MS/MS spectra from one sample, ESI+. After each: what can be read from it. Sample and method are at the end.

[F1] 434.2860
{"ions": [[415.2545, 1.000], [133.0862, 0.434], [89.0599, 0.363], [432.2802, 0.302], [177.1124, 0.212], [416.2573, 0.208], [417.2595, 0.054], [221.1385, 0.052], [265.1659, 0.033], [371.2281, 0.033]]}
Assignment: Low-mass fragments fit 89.0599 C4H9O2+. RT = 2.8 min

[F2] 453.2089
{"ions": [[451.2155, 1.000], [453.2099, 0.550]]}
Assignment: Best ion formula, uncertain: C18H38KO10+. This ion alone may not settle the call. Some main peaks are unassigned, so the spectrum may be mixed. RT = 2.8 min

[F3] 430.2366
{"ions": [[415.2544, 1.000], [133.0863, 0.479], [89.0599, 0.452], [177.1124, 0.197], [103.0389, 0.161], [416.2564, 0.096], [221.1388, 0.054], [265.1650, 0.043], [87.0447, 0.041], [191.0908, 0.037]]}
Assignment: Low-mass fragments fit 103.0389 C4H7O3+, 89.0599 C4H9O2+. RT = 2.8 min

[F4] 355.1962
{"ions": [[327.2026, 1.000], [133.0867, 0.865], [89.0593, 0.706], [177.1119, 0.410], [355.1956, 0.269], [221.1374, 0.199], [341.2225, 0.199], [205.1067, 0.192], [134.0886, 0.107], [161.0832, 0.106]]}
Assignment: Best ion formula, uncertain: C15H31O9+. A better scan would help confirm this. RT = 2.9 min.
Peak formulas, by exact mass: m/z 89.0593 C4H9O2+ | m/z 205.1067 C9H17O5+ | m/z 221.1374 C10H21O5+ | m/z 327.2026 C14H31O8+ (loss of CO) | m/z 355.1956 C15H31O9+ precursor
Structure candidates for C15H30O9 [M+H]+, most likely first: O=C(O)CCOCCOCCOCCOCCOCCOCCO, p=25% | COC(=O)COCCOCCOCCOCCOCCOCCO, p=6% | something else, p=69%

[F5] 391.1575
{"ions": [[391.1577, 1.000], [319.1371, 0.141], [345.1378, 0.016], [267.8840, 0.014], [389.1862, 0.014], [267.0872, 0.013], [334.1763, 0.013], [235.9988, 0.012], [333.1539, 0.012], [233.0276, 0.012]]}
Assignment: Best ion formula, uncertain: C22H20FN4O2+. A better scan would help confirm this. RT = 2.9 min.
Peak formulas, by exact mass: m/z 267.0872 C14H11N4O2+ | m/z 319.1371 C21H18FNO+• | m/z 391.1577 C22H20FN4O2+ precursor

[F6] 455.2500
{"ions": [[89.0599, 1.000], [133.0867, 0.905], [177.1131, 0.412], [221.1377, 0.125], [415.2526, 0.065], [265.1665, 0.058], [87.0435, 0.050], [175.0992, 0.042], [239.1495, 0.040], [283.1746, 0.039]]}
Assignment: Low-mass fragments fit 89.0599 C4H9O2+, 87.0435 C4H7O2+. RT = 2.9 min

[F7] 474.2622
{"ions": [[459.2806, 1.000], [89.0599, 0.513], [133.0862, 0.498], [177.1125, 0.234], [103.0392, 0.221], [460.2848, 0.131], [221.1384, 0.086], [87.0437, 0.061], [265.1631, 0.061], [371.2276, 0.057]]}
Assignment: Low-mass fragments fit 103.0392 C4H7O3+, 89.0599 C4H9O2+, 87.0437 C4H7O2+. RT = 2.9 min

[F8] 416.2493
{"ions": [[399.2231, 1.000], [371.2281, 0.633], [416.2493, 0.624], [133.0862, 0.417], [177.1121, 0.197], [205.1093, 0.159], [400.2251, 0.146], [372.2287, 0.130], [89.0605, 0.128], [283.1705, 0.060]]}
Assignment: C17H38NO10+; most likely C17H34O10 as [M+NH4]+. No structure assigned. RT = 2.9 min.
Peak formulas, by exact mass: m/z 89.0605 C4H9O2+ | m/z 205.1093 C12H15NO2+• | m/z 371.2281 C16H35O9+ (loss of CH3NO) | m/z 399.2231 C17H35O10+ (loss of NH3) | m/z 416.2493 C17H38NO10+ precursor
Structure candidates for C17H34O10 [M+NH4]+, most likely first: O=COCCOCCOCCOCCOCCOCCOCCOCCO (in silico), p=19% | something else, p=81%

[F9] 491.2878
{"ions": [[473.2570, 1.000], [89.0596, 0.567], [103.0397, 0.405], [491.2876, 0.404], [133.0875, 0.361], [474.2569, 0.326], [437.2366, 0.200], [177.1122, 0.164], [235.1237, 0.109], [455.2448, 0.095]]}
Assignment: Low-mass fragments fit 103.0397 C4H7O3+, 89.0596 C4H9O2+. RT = 2.9 min

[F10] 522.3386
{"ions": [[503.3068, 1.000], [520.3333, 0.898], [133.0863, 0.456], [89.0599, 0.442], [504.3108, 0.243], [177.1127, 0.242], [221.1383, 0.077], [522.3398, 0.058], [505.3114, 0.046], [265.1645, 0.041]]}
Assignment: Low-mass fragments fit 89.0599 C4H9O2+. RT = 3.0 min

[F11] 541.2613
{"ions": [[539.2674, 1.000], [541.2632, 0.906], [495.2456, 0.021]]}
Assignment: Best ion formula, uncertain: C22H46KO12+. This ion alone may not settle the call. RT = 3.0 min

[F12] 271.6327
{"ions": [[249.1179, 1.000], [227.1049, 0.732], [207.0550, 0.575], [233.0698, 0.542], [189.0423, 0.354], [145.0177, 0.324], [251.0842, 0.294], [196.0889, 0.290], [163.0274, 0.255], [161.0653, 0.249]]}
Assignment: No confident match or formula. RT = 3.0 min

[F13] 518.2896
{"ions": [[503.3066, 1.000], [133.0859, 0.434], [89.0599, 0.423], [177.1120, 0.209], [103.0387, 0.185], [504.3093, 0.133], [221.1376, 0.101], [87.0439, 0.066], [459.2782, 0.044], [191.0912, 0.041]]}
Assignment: Low-mass fragments fit 103.0387 C4H7O3+, 89.0599 C4H9O2+, 87.0439 C4H7O2+. RT = 3.0 min

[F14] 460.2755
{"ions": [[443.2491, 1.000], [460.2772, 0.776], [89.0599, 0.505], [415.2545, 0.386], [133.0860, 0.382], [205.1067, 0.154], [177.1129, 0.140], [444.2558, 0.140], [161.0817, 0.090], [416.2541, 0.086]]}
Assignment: C19H42NO11+; most likely C19H38O11 as [M+NH4]+. No structure assigned. RT = 3.1 min.
Peak formulas, by exact mass: m/z 89.0599 C4H9O2+ | m/z 205.1067 C9H17O5+ | m/z 415.2545 C18H39O10+ (loss of CH3NO) | m/z 443.2491 C19H39O11+ (loss of NH3) | m/z 460.2772 C19H42NO11+ precursor
Structure candidates for C19H38O11 [M+NH4]+, most likely first: O=COCCOCCOCCOCCOCCOCCOCCOCCOCCO (in silico), p=16% | O=C(O)CCOCCOCCOCCOCCOCCOCCOCCOCCO, p=8% | something else, p=76%

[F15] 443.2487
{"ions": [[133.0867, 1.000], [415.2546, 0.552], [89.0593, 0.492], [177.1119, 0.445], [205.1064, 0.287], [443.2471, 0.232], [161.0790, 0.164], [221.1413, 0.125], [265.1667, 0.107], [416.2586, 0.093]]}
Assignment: C19H39O11+; most likely C19H38O11 as [M+H]+. No structure assigned. A better scan would help confirm this. RT = 3.1 min.
Peak formulas, by exact mass: m/z 89.0593 C4H9O2+ | m/z 205.1064 C9H17O5+ | m/z 415.2546 C18H39O10+ (loss of CO) | m/z 443.2471 C19H39O11+ precursor
Structure candidates for C19H38O11 [M+H]+, most likely first: O=C(O)CCOCCOCCOCCOCCOCCOCCOCCOCCO, p=27% | COC(=O)COCCOCCOCCOCCOCCOCCOCCOCCO, p=7% | something else, p=66%

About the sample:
Organism: Homo sapiens
MS platform: maXis impact HD
Study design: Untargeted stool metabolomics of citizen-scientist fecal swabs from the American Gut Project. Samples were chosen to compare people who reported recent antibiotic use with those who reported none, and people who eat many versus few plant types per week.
Extract: 90% ethanol-water
Material: stool (fecal swab)
Method: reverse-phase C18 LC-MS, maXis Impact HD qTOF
Project: American Gut Phase 1 - Metabolomics
Keywords: human, stool, fecal, metabolome
Repository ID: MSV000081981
